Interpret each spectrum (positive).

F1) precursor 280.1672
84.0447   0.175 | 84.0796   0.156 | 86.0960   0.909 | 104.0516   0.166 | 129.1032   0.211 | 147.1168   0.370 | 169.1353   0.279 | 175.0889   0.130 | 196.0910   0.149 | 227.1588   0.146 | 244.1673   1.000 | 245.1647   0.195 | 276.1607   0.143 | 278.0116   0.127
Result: Fragments with one fitting formula: 147.1168 C11H15+, 129.1032 C6H13N2O+, 86.0960 C5H12N+, 84.0796 C5H10N+, 84.0447 C4H6NO+. Tentative formulas, best first: C19H22NO+ 0.30. It comes off at 80 s.

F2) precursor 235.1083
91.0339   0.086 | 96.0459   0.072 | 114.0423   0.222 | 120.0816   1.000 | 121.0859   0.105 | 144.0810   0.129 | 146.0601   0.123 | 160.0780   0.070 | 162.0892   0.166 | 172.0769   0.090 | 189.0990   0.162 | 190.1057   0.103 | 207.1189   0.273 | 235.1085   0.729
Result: Likely formula C12H14N2O3 ([M+H]+, ion C12H15N2O3+). Likely class: Carboxylic acids and derivatives. Confidence 0.84. It comes off at 83 s.
Peak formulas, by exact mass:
m/z 120.0816 C8H10N+ loss of C4H5NO3
m/z 144.0810 C10H10N+ loss of C2H5NO3
m/z 146.0601 C9H8NO+ loss of C3H7NO2
m/z 172.0769 C11H10NO+ loss of CH5NO2
m/z 235.1085 C12H15N2O3+ precursor
Structure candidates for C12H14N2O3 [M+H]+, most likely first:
CYCLO(-PHE-SER), O=C1NC(Cc2ccccc2)C(=O)NC1CO: 0.12
CC(=N)C(=O)NC(Cc1ccccc1)C(=O)O (in silico): 0.05
C=C(N)C(=O)NC(Cc1ccccc1)C(=O)O (in silico): 0.04
none of these: 0.79

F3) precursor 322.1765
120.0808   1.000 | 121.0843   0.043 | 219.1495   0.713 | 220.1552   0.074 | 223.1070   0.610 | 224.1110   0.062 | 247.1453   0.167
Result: [M+H]+ of C16H23N3O4; probably Val-Phe-Gly, CC(C)C(N)C(=O)NC(Cc1ccccc1)C(=O)NCC(=O)O or a near isomer. Likely class: Polypeptides. Confidence 0.79. It comes off at 83 s.
Peak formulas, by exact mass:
m/z 120.0808 C8H10N+
m/z 219.1495 C13H19N2O+ loss of C3H5NO3
m/z 223.1070 C11H15N2O3+ loss of C5H9NO
m/z 247.1453 C14H19N2O2+ loss of C2H5NO2
Structure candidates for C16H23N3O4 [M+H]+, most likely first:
Val-Phe-Gly, CC(C)C(N)C(=O)NC(Cc1ccccc1)C(=O)NCC(=O)O: 0.79
none of these: 0.21

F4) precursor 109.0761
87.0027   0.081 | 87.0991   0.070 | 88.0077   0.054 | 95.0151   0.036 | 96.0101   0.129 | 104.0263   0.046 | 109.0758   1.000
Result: Likely formula C6H8N2 ([M+H]+, ion C6H9N2+). It comes off at 84 s.

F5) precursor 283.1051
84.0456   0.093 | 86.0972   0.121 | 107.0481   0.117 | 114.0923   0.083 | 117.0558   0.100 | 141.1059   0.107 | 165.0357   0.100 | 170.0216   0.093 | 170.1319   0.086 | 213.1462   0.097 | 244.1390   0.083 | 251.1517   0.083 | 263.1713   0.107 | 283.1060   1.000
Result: Ion formula C14H16N2NaO3+; adduct and structure open. Another ion of the same compound would help confirm this. It comes off at 88 s.

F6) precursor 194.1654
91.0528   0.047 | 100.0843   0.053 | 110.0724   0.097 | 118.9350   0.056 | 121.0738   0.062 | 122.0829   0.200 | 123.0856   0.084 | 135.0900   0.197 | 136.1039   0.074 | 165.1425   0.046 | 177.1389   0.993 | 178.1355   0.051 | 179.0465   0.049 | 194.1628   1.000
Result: Likely formula C11H19N3 ([M+H]+, ion C11H20N3+). Confidence 0.87. It comes off at 90 s.
Peak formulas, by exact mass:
m/z 91.0528 C7H7+ loss of C4H13N3
m/z 110.0724 C5H8N3+ loss of C6H12
m/z 135.0900 C8H11N2+ loss of C3H9N
m/z 177.1389 C11H17N2+ loss of NH3
m/z 194.1628 C11H20N3+ precursor

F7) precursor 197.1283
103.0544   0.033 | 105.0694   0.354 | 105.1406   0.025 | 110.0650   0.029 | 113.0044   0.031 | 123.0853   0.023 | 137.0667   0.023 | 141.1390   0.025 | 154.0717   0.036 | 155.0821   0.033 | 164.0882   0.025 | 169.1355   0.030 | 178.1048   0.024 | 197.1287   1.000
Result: Ion formula probably C10H17N2O2+. Confidence 0.58. It comes off at 90 s.
Peak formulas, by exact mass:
m/z 103.0544 C8H7+ loss of C2H10N2O2
m/z 105.0694 C8H9+ loss of C2H8N2O2
m/z 141.1390 C8H17N2+ loss of C2O2
m/z 155.0821 C7H11N2O2+ loss of C3H6
m/z 197.1287 C10H17N2O2+ precursor

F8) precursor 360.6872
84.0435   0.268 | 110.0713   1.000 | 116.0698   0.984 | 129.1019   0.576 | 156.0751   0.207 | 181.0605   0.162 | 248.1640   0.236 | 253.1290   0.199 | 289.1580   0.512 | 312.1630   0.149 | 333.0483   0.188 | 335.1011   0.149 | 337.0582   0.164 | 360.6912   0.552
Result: Fragments with one fitting formula: 116.0698 C5H10NO2+. It comes off at 91 s.

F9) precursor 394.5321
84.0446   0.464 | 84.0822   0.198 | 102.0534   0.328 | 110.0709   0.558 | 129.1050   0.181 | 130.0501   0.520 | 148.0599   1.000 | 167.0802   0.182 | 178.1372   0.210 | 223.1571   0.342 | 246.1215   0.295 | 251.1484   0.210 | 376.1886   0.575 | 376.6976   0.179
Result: Fragments with one fitting formula: 102.0534 C4H8NO2+, 84.0822 C5H10N+, 84.0446 C4H6NO+. It comes off at 92 s.

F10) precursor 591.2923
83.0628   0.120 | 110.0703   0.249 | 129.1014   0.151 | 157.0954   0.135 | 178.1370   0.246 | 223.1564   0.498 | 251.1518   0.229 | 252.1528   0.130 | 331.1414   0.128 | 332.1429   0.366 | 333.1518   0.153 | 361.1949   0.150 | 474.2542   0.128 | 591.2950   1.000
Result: No annotation. It comes off at 93 s.

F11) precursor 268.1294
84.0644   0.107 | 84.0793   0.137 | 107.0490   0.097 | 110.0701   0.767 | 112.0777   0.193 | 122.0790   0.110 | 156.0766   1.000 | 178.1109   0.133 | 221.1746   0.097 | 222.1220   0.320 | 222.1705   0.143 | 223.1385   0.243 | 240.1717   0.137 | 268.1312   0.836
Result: Likely formula C12H17N3O4 ([M+H]+, ion C12H18N3O4+). Likely class: Carboxylic acids and derivatives. Confidence 0.88. It comes off at 94 s.
Peak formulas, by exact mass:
m/z 84.0793 C5H10N+ loss of C7H8N2O4
m/z 107.0490 C7H7O+ loss of C5H11N3O3
m/z 110.0701 C5H8N3+ loss of C7H10O4
m/z 156.0766 C6H10N3O2+ loss of C6H8O2
m/z 222.1220 C11H16N3O2+ loss of CH2O2
m/z 268.1312 C12H18N3O4+ precursor

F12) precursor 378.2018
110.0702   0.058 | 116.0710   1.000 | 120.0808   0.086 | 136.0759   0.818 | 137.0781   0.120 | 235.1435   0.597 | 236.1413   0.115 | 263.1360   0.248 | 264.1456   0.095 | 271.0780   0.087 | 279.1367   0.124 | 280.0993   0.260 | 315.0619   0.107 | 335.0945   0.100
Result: Tentatively Tyr-Val-Pro, CC(C)C(NC(=O)C(N)Cc1ccc(O)cc1)C(=O)N1CCCC1C(=O)O or a related isomer (C19H27N3O5, [M+H]+). Likely class: Carboxylic acids and derivatives. Confidence 0.66. It comes off at 95 s.
Peak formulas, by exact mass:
m/z 110.0702 C5H8N3+
m/z 116.0710 C5H10NO2+
m/z 120.0808 C8H10N+
m/z 136.0759 C8H10NO+
m/z 235.1435 C13H19N2O2+ loss of C6H9NO3
m/z 236.1413 C17H18N+ loss of C2H10N2O5
m/z 263.1360 C14H19N2O3+ loss of C5H9NO2
Structure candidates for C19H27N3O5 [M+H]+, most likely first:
Tyr-Val-Pro, CC(C)C(NC(=O)C(N)Cc1ccc(O)cc1)C(=O)N1CCCC1C(=O)O: 0.66
Val-Tyr-Pro, CC(C)C(N)C(=O)NC(Cc1ccc(O)cc1)C(=O)N1CCCC1C(=O)O: 0.12
none of these: 0.22

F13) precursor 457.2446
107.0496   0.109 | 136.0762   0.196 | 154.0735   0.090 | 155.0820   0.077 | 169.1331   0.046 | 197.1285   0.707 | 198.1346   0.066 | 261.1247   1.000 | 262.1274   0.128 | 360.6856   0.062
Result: Tentatively Mabetailiamide, CC(C)C1NC(=O)C2CCCN2C(=O)C(Cc2ccc(O)cc2)NC(=O)C2CCCN2C1=O or a related isomer (C24H32N4O5, [M+H]+). Likely class: Carboxylic acids and derivatives. Confidence 0.59. It comes off at 96 s.
Peak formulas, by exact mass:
m/z 107.0496 C7H7O+
m/z 136.0762 C8H10NO+
m/z 155.0820 C7H11N2O2+
m/z 169.1331 C9H17N2O+
m/z 197.1285 C10H17N2O2+
Structure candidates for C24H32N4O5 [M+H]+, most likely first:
Mabetailiamide, CC(C)C1NC(=O)C2CCCN2C(=O)C(Cc2ccc(O)cc2)NC(=O)C2CCCN2C1=O: 0.59
none of these: 0.41

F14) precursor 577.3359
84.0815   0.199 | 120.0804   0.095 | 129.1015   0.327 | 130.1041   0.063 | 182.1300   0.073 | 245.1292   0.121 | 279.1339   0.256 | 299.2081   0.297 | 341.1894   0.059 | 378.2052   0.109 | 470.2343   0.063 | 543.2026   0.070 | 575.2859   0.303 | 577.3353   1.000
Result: Likely formula C28H44N6O7 ([M+H]+, ion C28H45N6O7+). This scan alone may not settle the call. Confidence 0.74. It comes off at 103 s.
Peak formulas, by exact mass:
m/z 84.0815 C5H10N+
m/z 120.0804 C8H10N+
m/z 129.1015 C6H13N2O+
m/z 245.1292 C14H17N2O2+
m/z 378.2052 C19H28N3O5+ loss of C9H17N3O2
m/z 577.3353 C28H45N6O7+ precursor

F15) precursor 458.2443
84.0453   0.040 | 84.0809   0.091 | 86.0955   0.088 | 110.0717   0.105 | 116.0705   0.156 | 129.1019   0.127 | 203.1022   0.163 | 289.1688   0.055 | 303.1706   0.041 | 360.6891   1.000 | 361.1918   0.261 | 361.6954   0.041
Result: Ion formula probably C24H33N4O5+. The selected precursor is its M+1 isotope peak. It comes off at 104 s.

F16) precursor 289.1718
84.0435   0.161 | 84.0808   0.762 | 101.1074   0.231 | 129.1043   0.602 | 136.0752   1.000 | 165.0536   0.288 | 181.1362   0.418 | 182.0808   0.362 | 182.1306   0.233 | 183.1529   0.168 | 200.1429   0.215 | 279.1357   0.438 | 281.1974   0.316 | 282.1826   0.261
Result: Fragments with one fitting formula: 101.1074 C5H13N2+, 84.0808 C5H10N+. It comes off at 105 s.

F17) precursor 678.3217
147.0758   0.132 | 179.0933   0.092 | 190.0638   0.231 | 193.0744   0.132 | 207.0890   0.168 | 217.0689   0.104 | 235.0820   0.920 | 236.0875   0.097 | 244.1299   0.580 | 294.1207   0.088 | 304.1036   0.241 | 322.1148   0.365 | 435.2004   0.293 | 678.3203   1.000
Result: Ion formula probably C29H44N9O10+. Confidence 0.84. It comes off at 106 s.
Peak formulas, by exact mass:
m/z 147.0758 C5H11N2O3+
m/z 179.0933 C8H11N4O+
m/z 190.0638 C14H8N+
m/z 193.0744 C13H9N2+
m/z 678.3203 C29H44N9O10+ precursor

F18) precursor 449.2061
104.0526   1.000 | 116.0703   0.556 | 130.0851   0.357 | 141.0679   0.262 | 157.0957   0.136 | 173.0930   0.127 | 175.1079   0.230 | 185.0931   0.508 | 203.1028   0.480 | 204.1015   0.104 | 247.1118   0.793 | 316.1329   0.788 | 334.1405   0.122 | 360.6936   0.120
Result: [M+H]+ of C18H32N4O7S; probably CSCCC(NC(=O)C(NC(=O)C(N)C(C)O)C(C)O)C(=O)N1CCCC1C(=O)O or a near isomer. Likely class: Carboxylic acids and derivatives. Confidence 0.77. It comes off at 107 s.
Peak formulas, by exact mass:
m/z 104.0526 C4H10NS+
m/z 116.0703 C5H10NO2+
m/z 130.0851 C6H12NO2+
m/z 141.0679 C11H9+
m/z 157.0957 C7H13N2O2+
m/z 173.0930 C7H13N2O3+
m/z 175.1079 C7H15N2O3+
m/z 185.0931 C8H13N2O3+
m/z 203.1028 C8H15N2O4+
m/z 204.1015 C12H14NO2+
m/z 247.1118 C10H19N2O3S+
m/z 316.1329 C13H22N3O4S+ loss of C5H11NO3
Structure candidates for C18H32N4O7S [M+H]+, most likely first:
CSCCC(NC(=O)C(NC(=O)C(N)C(C)O)C(C)O)C(=O)N1CCCC1C(=O)O: 0.77
none of these: 0.23

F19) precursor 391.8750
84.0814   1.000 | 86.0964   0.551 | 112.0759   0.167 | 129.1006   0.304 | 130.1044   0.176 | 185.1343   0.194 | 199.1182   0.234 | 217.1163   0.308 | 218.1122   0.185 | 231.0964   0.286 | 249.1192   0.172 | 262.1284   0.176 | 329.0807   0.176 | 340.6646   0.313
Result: Fragments with one fitting formula: 86.0964 C5H12N+, 84.0814 C5H10N+. It comes off at 108 s.

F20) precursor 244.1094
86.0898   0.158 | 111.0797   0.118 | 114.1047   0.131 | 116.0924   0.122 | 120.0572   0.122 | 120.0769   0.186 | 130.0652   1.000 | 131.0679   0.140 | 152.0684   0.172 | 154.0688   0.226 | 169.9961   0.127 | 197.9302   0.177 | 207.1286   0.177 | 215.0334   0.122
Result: Ion formula probably C13H14N3O2+. This scan alone may not settle the call. It comes off at 109 s.

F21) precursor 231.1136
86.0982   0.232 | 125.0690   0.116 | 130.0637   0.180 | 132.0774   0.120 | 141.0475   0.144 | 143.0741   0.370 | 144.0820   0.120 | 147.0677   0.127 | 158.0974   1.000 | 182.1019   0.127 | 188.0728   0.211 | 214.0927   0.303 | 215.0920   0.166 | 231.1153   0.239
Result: Likely formula C13H14N2O2 ([M+H]+, ion C13H15N2O2+). Confidence 0.83. It comes off at 111 s.
Peak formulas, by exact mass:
m/z 125.0690 C6H9N2O+ loss of C7H6O
m/z 130.0637 C9H8N+ loss of C4H7NO2
m/z 144.0820 C10H10N+ loss of C3H5NO2
m/z 158.0974 C11H12N+ loss of C2H3NO2

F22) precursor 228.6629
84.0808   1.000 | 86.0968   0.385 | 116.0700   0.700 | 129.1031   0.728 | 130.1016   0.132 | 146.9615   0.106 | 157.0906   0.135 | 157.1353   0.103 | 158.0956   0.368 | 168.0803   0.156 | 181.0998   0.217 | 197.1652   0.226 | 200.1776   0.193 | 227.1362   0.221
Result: Not annotated. It comes off at 113 s.

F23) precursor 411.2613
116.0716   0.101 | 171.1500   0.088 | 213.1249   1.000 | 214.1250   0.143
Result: [M+H]+ of C20H34N4O5; probably CC(C)C(N)C(=O)NC(C(=O)N1CCCC1C(=O)N1CCCC1C(=O)O)C(C)C or a near isomer. Likely class: Polypeptides. Confidence 0.78. It comes off at 113 s.
Peak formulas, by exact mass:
m/z 116.0716 C5H10NO2+
m/z 171.1500 C9H19N2O+
Structure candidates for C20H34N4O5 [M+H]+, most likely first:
CC(C)C(N)C(=O)NC(C(=O)N1CCCC1C(=O)N1CCCC1C(=O)O)C(C)C: 0.78
none of these: 0.22

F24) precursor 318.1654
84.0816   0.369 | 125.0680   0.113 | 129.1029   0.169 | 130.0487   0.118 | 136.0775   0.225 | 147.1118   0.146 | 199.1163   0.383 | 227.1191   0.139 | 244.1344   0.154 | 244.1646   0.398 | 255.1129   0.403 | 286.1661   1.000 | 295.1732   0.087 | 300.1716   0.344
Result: Ion formula probably C13H24N3O6+. This spectrum alone may not be enough to confirm it. Some main peaks are unassigned, so the spectrum may be mixed. It comes off at 114 s.

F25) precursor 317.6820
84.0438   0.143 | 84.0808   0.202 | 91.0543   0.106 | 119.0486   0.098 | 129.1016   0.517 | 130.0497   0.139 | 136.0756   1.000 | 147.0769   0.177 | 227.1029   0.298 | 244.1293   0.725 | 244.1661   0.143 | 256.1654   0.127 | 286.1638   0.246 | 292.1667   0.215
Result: Fragments with one fitting formula: 91.0543 C7H7+, 84.0808 C5H10N+. It comes off at 117 s.

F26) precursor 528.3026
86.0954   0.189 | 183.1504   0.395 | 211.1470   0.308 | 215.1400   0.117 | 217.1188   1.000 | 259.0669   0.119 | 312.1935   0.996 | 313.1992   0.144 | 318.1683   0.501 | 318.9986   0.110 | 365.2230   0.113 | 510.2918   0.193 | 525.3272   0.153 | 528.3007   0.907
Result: Likely formula C24H41N5O8 ([M+H]+, ion C24H42N5O8+). Likely class: Polypeptides. This scan alone may not settle the call. Confidence 0.93. It comes off at 117 s.
Peak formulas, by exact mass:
m/z 86.0954 C5H12N+
m/z 183.1504 C10H19N2O+
m/z 211.1470 C16H19+
m/z 215.1400 C10H19N2O3+
m/z 217.1188 C9H17N2O4+
m/z 259.0669 C8H11N4O6+
m/z 312.1935 C15H26N3O4+
m/z 365.2230 C23H29N2O2+ loss of CH13N3O6
m/z 510.2918 C24H40N5O7+ loss of H2O
m/z 528.3007 C24H42N5O8+ precursor
Structure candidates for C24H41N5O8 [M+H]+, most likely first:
CC(C)CC(NC(=O)C1CCCN1)C(=O)NC(C(=O)N1CCCC1C(=O)NC(C(=O)O)C(C)O)C(C)O (in silico): 0.11
CCC(C)C(NC(=O)C1CCCN1)C(=O)NC(C(=O)N1CCCC1C(=O)NC(C(=O)O)C(C)O)C(C)O (in silico): 0.04
none of these: 0.85

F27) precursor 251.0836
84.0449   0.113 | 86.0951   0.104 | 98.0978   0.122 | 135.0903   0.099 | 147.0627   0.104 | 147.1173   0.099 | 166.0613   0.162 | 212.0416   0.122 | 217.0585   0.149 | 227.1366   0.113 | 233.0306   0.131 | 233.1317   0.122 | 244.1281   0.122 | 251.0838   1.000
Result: Ion formula C10H16N2NaO2S+; adduct and structure open. Another ion of the same compound would help confirm this. It comes off at 119 s.

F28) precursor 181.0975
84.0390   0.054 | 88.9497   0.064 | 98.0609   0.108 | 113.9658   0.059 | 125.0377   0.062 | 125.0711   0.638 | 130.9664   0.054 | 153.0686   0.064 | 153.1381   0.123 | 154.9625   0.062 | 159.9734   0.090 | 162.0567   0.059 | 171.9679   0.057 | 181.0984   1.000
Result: Ion formula C9H13N2O2+; adduct and structure open. This scan alone may not settle the call. Confidence 0.95. It comes off at 120 s.
Peak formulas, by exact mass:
m/z 98.0609 C5H8NO+ loss of C4H5NO
m/z 125.0711 C6H9N2O+ loss of C3H4O
m/z 181.0984 C9H13N2O2+ precursor

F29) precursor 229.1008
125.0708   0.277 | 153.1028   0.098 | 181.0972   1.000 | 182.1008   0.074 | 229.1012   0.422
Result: Tentatively cyclo(methionylpropyl), CSCCC1NC(=O)C2CCCN2C1=O or a related isomer (C10H16N2O2S, [M+H]+). Confidence 0.60. It comes off at 120 s.
Peak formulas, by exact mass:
m/z 125.0708 C6H9N2O+ loss of C4H8OS
m/z 153.1028 C8H13N2O+ loss of C2H4OS
m/z 181.0972 C9H13N2O2+ loss of CH4S
m/z 229.1012 C10H17N2O2S+ precursor
Structure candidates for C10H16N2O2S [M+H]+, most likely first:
cyclo(methionylpropyl), CSCCC1NC(=O)C2CCCN2C1=O: 0.60
none of these: 0.40

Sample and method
Species named by the depositors: Escherichia coli
Acquired on: maXis 4G
Extract: solid-phase extraction, methanol eluate
Material: culture supernatant
Medium: tryptic soy broth
Title: AMG Bloom Attack
Tags: bacteria, cultures, bloom
